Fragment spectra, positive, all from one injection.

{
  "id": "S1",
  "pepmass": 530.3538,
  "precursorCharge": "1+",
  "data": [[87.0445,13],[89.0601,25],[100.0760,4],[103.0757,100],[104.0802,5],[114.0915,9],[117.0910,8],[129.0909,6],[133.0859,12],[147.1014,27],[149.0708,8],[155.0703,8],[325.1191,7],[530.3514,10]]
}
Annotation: Tentatively C=CCOCCOCCOCCOCCOCCOCCOCCOCCOCCOCCOC (C24H48O11, [M+NH4]+). Confidence 0.52. Retention time: 255 s.
Annotated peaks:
  530.3514 C24H52NO11+ precursor
  147.1014 C7H15O3+
  133.0859 C6H13O3+
  129.0909 C7H13O2+
  117.0910 C6H13O2+
  103.0757 C5H11O2+
  89.0601 C4H9O2+
  87.0445 C4H7O2+
Structure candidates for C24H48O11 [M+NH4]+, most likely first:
  0.52 C=CCOCCOCCOCCOCCOCCOCCOCCOCCOCCOCCOC
  0.03 C=COCCCOCCOCCOCCOCCOCCOCCOCCOCCOCCOC
  0.45 something else

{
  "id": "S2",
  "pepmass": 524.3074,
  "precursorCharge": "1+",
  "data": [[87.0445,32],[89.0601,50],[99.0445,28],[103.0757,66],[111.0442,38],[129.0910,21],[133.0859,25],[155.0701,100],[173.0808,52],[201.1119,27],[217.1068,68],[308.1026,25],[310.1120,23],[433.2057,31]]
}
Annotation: Best ion formula, uncertain: C24H46NO11+. Confidence 0.54. Retention time: 257 s.
Annotated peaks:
  310.1120 C11H20NO9+
  217.1068 C10H17O5+
  201.1119 C10H17O4+
  133.0859 C6H13O3+
  129.0910 C7H13O2+
  111.0442 C6H7O2+
  103.0757 C5H11O2+
  99.0445 C5H7O2+
  89.0601 C4H9O2+
  87.0445 C4H7O2+

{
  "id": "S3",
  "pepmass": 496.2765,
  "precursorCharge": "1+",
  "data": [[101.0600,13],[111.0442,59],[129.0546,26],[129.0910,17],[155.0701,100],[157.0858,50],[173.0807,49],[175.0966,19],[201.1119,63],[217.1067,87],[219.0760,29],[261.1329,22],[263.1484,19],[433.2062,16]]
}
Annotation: Best ion formula, uncertain: C22H42NO11+. Confidence 0.55. Retention time: 258 s.
Annotated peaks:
  433.2062 C20H33O10+ (loss of C2H9NO)
  263.1484 C12H23O6+
  261.1329 C12H21O6+
  217.1067 C10H17O5+
  201.1119 C10H17O4+
  175.0966 C8H15O4+
  157.0858 C8H13O3+
  129.0910 C7H13O2+
  129.0546 C6H9O3+
  111.0442 C6H7O2+
  101.0600 C5H9O2+

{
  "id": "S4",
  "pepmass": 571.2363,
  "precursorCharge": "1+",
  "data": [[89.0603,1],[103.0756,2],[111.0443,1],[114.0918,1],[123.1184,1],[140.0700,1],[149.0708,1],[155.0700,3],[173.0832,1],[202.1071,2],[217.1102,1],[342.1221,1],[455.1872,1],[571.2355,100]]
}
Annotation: Small ions: 123.1184 C9H15+, 89.0603 C4H9O2+. Formula: undetermined. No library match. Retention time: 260 s.

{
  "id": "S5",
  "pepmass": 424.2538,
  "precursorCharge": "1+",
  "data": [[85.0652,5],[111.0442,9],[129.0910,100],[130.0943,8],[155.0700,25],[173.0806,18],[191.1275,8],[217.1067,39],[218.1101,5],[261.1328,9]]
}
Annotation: Ion C19H38NO9+, likely [M+NH4]+ of C19H34O9; structure open. Confidence 0.87. Retention time: 261 s.
Annotated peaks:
  261.1328 C12H21O6+ (loss of C7H17NO3)
  217.1067 C10H17O5+
  191.1275 C9H19O4+
  129.0910 C7H13O2+
  111.0442 C6H7O2+
  85.0652 C5H9O+

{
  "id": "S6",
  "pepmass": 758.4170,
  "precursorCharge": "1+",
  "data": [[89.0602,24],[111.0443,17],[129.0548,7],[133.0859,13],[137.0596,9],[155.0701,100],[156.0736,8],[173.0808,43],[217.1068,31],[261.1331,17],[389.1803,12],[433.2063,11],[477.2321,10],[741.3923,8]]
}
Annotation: Best ion formula, uncertain: C34H64NO17+. Confidence 0.60. Retention time: 262 s.
Annotated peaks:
  741.3923 C34H61O17+ (loss of NH3)
  477.2321 C22H37O11+
  433.2063 C20H33O10+
  389.1803 C18H29O9+
  261.1331 C12H21O6+
  217.1068 C10H17O5+
  137.0596 C8H9O2+
  133.0859 C6H13O3+
  129.0548 C6H9O3+
  111.0443 C6H7O2+
  89.0602 C4H9O2+

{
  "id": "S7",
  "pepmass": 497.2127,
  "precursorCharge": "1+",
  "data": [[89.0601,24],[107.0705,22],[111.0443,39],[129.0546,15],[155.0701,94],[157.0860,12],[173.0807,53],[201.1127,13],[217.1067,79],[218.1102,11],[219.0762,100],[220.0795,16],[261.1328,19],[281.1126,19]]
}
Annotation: Likely magnesium adduct ion: MgC17H37N4O9S+. Confidence 0.82. Retention time: 262 s.

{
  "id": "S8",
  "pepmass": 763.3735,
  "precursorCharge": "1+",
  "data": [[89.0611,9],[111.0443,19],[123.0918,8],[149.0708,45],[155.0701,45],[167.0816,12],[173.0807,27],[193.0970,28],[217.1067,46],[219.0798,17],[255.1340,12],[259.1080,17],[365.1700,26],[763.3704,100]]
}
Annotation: Small ions: 89.0611 C4H9O2+. Formula: undetermined. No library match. Retention time: 262 s.

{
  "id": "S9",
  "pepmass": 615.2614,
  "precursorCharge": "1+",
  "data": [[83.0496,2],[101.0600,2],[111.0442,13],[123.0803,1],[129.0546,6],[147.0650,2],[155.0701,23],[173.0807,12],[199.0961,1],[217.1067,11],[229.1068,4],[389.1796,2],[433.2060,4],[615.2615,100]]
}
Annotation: Ion C27H44NaO14+, likely [M+Na]+ of C27H44O14; structure open. This ion alone may not settle the call. Confidence 0.76. Retention time: 262 s.
Annotated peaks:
  615.2615 C27H44NaO14+ precursor
  147.0650 C6H11O4+
  129.0546 C6H9O3+
  123.0803 C8H11O+
  111.0442 C6H7O2+
  101.0600 C5H9O2+
  83.0496 C5H7O+

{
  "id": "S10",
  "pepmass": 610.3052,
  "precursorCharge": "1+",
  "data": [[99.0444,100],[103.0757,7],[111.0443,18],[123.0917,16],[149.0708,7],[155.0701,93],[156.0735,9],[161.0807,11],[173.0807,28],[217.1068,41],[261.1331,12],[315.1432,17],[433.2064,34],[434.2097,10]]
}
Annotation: Ion C27H48NO14+, likely [M+NH4]+ of C27H44O14; structure open. Confidence 0.81. Retention time: 262 s.
Annotated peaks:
  433.2064 C20H33O10+ (loss of C7H15NO4)
  315.1432 C15H23O7+
  261.1331 C12H21O6+
  217.1068 C10H17O5+
  161.0807 C7H13O4+
  111.0443 C6H7O2+
  103.0757 C5H11O2+
  99.0444 C5H7O2+

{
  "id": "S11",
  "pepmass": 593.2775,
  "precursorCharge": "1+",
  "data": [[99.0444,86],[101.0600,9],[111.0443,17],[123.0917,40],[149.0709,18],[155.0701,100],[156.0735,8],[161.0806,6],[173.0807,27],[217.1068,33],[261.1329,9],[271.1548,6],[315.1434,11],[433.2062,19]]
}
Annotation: Best ion formula, uncertain: C27H45O14+. This ion alone may not settle the call. Confidence 0.78. Retention time: 263 s.
Annotated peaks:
  433.2062 C20H33O10+ (loss of C7H12O4)
  315.1434 C15H23O7+
  271.1548 C14H23O5+
  261.1329 C12H21O6+
  217.1068 C10H17O5+
  161.0806 C7H13O4+
  111.0443 C6H7O2+
  101.0600 C5H9O2+
  99.0444 C5H7O2+

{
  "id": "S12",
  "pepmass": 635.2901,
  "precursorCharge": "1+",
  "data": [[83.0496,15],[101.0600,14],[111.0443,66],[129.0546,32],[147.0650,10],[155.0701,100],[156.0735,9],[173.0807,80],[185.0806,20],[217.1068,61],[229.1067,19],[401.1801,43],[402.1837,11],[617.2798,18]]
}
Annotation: Ion C29H47O15+, likely [M+H]+ of C29H46O15; structure open. Confidence 0.86. Retention time: 263 s.
Annotated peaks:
  617.2798 C29H45O14+ (loss of H2O)
  401.1801 C19H29O9+
  229.1067 C11H17O5+
  217.1068 C10H17O5+
  185.0806 C9H13O4+
  147.0650 C6H11O4+
  129.0546 C6H9O3+
  111.0443 C6H7O2+
  101.0600 C5H9O2+
  83.0496 C5H7O+

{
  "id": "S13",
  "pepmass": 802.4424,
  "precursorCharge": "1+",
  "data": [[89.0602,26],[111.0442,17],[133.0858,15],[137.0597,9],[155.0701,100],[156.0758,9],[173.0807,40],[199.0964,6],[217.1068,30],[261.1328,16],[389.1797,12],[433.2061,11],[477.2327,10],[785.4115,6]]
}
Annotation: Best ion formula, uncertain: C36H68NO18+. Confidence 0.81. Retention time: 263 s.
Annotated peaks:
  785.4115 C36H65O18+ (loss of NH3)
  477.2327 C22H37O11+
  261.1328 C12H21O6+
  217.1068 C10H17O5+
  199.0964 C10H15O4+
  137.0597 C8H9O2+
  133.0858 C6H13O3+
  111.0442 C6H7O2+
  89.0602 C4H9O2+

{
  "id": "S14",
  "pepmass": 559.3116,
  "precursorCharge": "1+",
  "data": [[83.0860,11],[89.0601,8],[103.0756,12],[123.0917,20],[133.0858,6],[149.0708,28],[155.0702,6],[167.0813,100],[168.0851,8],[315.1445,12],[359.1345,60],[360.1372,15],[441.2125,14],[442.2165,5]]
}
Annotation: Small ions: 89.0601 C4H9O2+, 83.0860 C6H11+. Formula: undetermined. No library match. Retention time: 264 s.

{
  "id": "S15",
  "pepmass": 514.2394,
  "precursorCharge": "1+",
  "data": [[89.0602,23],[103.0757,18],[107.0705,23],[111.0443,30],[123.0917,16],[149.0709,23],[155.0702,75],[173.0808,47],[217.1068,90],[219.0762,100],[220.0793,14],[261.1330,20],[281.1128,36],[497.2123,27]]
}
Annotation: Best ion formula, uncertain: C23H36N3O10+. Confidence 0.53. Retention time: 264 s.
Annotated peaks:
  497.2123 C23H33N2O10+ (loss of NH3)
  281.1128 C13H17N2O5+
  261.1330 C12H21O6+
  219.0762 C11H11N2O3+
  217.1068 C10H17O5+
  149.0709 C8H9N2O+
  123.0917 C7H11N2+
  111.0443 C6H7O2+
  107.0705 C4H11O3+
  103.0757 C5H11O2+
  89.0602 C4H9O2+

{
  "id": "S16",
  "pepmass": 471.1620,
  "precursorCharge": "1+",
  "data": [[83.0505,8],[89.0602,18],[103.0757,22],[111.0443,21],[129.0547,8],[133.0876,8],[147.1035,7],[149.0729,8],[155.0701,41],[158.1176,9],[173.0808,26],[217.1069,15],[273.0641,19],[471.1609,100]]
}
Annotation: Best ion formula, uncertain: C20H32KO10+. Confidence 0.56. Retention time: 265 s.
Annotated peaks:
  471.1609 C20H32KO10+ precursor
  273.0641 C11H13O8+ (loss of C9H19KO2)
  217.1069 C10H17O5+
  149.0729 C8H14K+
  147.1035 C7H15O3+
  133.0876 C6H13O3+
  129.0547 C6H9O3+
  111.0443 C6H7O2+
  103.0757 C5H11O2+
  89.0602 C4H9O2+
  83.0505 C5H7O+
Structure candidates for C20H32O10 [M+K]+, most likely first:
  0.44 1,4,7,14,17,20-hexaoxacyclohexacosane-8,13,21,26-tetrone, O=C1CCCCC(=O)OCCOCCOC(=O)CCCCC(=O)OCCOCCO1
  0.56 something else

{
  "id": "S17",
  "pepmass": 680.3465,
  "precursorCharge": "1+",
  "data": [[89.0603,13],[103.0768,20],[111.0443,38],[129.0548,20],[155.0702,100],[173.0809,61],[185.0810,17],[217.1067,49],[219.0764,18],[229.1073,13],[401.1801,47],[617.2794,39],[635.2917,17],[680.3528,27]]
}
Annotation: Losses from the precursor: C2H7N to 635.2917. Small ions: 89.0603 C4H9O2+. Tentative formulas, best first: C31H54NO15+, score 0.08. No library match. Retention time: 265 s.

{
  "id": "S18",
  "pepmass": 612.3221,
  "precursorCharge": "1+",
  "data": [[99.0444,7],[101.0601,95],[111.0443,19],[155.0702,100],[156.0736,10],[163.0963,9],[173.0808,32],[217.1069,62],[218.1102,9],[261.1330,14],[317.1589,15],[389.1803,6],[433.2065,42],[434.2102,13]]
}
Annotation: Ion C27H50NO14+, likely [M+NH4]+ of C27H46O14; structure open. Confidence 0.81. Retention time: 266 s.
Annotated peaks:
  433.2065 C20H33O10+ (loss of C7H17NO4)
  389.1803 C18H29O9+
  317.1589 C15H25O7+
  261.1330 C12H21O6+
  217.1069 C10H17O5+
  163.0963 C7H15O4+
  111.0443 C6H7O2+
  101.0601 C5H9O2+
  99.0444 C5H7O2+

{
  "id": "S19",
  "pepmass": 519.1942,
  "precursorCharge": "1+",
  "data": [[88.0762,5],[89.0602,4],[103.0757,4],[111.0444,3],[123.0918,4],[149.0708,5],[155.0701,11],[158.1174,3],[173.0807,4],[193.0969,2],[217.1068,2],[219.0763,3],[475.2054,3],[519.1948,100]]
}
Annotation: Losses from the precursor: CO2 to 475.2054. Small ions: 89.0602 C4H9O2+, 88.0762 C4H10NO+. Tentative formulas, best first: C20H31N4O12+, score 0.09. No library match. Retention time: 266 s.

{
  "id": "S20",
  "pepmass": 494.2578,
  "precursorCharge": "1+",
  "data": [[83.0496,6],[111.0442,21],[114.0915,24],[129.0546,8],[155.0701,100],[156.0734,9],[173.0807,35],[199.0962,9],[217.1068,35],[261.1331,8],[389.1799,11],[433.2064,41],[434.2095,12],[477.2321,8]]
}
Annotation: Best ion formula, uncertain: C22H40NO11+. Confidence 0.69. Retention time: 266 s.
Annotated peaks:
  477.2321 C22H37O11+ (loss of NH3)
  433.2064 C20H33O10+ (loss of C2H7NO)
  389.1799 C18H29O9+ (loss of C4H11NO2)
  261.1331 C12H21O6+
  217.1068 C10H17O5+
  199.0962 C10H15O4+
  129.0546 C6H9O3+
  111.0442 C6H7O2+
  83.0496 C5H7O+

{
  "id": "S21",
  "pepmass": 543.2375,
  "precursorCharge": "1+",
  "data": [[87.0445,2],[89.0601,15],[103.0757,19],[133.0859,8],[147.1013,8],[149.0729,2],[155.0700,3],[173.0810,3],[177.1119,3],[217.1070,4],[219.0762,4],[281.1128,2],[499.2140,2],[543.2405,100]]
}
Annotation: Ion C24H40NaO12+, likely [M+Na]+ of C24H40O12; structure open. Class: Carboxylic acids and derivatives. This ion alone may not settle the call. Confidence 0.82. Retention time: 268 s.
Annotated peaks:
  543.2405 C24H40NaO12+ precursor
  177.1119 C8H17O4+
  147.1013 C7H15O3+
  133.0859 C6H13O3+
  103.0757 C5H11O2+
  89.0601 C4H9O2+
  87.0445 C4H7O2+

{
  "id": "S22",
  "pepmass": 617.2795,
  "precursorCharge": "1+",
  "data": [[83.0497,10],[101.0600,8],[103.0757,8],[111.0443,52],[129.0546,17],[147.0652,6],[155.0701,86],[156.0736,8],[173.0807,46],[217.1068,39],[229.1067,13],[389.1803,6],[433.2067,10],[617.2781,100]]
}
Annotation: Ion C27H46NaO14+, likely [M+Na]+ of C27H46O14; structure open. This ion alone may not settle the call. Confidence 0.75. Retention time: 268 s.
Annotated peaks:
  617.2781 C27H46NaO14+ precursor
  147.0652 C6H11O4+
  129.0546 C6H9O3+
  111.0443 C6H7O2+
  103.0757 C5H11O2+
  101.0600 C5H9O2+
  83.0497 C5H7O+

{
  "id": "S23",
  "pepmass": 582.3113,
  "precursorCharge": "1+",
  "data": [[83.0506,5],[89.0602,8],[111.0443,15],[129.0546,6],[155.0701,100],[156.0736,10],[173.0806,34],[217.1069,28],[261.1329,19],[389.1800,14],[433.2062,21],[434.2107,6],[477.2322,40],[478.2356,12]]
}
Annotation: Best ion formula, uncertain: C26H48NO13+. Confidence 0.54. Retention time: 269 s.
Annotated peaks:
  477.2322 C22H37O11+ (loss of C4H11NO2)
  433.2062 C20H33O10+ (loss of C6H15NO3)
  389.1800 C18H29O9+ (loss of C8H19NO4)
  261.1329 C12H21O6+
  217.1069 C10H17O5+
  129.0546 C6H9O3+
  111.0443 C6H7O2+
  89.0602 C4H9O2+
  83.0506 C5H7O+

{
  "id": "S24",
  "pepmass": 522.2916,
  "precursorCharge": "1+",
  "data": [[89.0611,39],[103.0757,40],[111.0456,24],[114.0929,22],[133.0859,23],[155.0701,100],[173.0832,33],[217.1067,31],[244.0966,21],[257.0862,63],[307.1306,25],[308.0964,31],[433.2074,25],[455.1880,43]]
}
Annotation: Best ion formula, uncertain: C24H44NO11+. The call may need more than this one scan. Confidence 0.66. Retention time: 269 s.
Annotated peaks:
  433.2074 C20H33O10+ (loss of C4H11NO)
  308.0964 C11H18NO9+
  257.0862 C8H17O9+
  244.0966 C14H14NO3+
  217.1067 C10H17O5+
  133.0859 C6H13O3+
  111.0456 C6H7O2+
  103.0757 C5H11O2+
  89.0611 C4H9O2+

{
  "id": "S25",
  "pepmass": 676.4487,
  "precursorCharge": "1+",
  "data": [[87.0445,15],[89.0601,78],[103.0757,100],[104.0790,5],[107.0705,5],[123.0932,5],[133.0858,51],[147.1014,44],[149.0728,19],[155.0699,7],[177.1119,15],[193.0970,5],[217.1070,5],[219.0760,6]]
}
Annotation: Ion C31H66NO14+, likely [M+NH4]+ of C31H62O14; structure open. Confidence 0.75. Retention time: 271 s.
Annotated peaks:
  217.1070 C10H17O5+
  177.1119 C8H17O4+
  147.1014 C7H15O3+
  133.0858 C6H13O3+
  107.0705 C4H11O3+
  103.0757 C5H11O2+
  89.0601 C4H9O2+
  87.0445 C4H7O2+

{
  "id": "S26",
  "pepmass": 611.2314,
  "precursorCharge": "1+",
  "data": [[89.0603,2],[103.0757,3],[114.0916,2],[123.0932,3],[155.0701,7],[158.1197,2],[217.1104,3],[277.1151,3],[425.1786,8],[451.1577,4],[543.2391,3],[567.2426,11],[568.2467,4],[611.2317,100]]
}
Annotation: Losses from the precursor: CO2 to 567.2426. Small ions: 123.0932 C7H11N2+, 89.0603 C4H9O2+. Tentative formulas, best first: C24H39N2O16+, score 0.11. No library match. Retention time: 273 s.

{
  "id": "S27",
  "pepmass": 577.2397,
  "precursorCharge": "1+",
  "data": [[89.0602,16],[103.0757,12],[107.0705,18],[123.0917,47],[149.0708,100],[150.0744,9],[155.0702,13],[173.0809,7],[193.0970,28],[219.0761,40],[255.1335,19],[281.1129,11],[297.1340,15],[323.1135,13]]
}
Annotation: Small ions: 107.0705 C4H11O3+, 89.0602 C4H9O2+. Formula: undetermined. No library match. Retention time: 275 s.

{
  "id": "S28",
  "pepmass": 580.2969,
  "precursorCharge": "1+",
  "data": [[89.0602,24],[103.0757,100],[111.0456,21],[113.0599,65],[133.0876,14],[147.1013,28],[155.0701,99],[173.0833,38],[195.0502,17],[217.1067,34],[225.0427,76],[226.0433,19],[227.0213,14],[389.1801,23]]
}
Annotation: Small ions: 89.0602 C4H9O2+. Formula: undetermined. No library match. Retention time: 275 s.

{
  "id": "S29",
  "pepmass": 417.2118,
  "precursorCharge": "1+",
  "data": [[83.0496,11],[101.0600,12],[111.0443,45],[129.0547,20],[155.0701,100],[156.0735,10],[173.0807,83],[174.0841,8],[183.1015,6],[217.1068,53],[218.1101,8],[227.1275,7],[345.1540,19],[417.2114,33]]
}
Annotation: Ion C20H33O9+, likely [M+H]+ of C20H32O9; structure open. Confidence 0.73. Retention time: 277 s.
Annotated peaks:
  417.2114 C20H33O9+ precursor
  345.1540 C16H25O8+ (loss of C4H8O)
  227.1275 C12H19O4+ (loss of C8H14O5)
  217.1068 C10H17O5+
  183.1015 C10H15O3+
  129.0547 C6H9O3+
  111.0443 C6H7O2+
  101.0600 C5H9O2+
  83.0496 C5H7O+
Structure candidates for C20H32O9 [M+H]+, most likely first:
  0.12 O=C1CCCCC(=O)OCCOCCOC(=O)CCCCC(=O)OCCCCO1 (in silico)
  0.03 CC1CCOC(=O)CCCCC(=O)OCCOCCOC(=O)CCCCC(=O)O1 (in silico)
  0.85 something else

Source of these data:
Organism or sample type: Homo sapiens
MS platform: Q Exactive
Preparation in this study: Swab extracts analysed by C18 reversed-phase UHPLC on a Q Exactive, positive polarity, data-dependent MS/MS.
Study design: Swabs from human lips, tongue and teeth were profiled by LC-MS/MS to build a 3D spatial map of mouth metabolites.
Material: mouth swab
Method: C18 RP-UHPLC, Q Exactive, positive mode
Project: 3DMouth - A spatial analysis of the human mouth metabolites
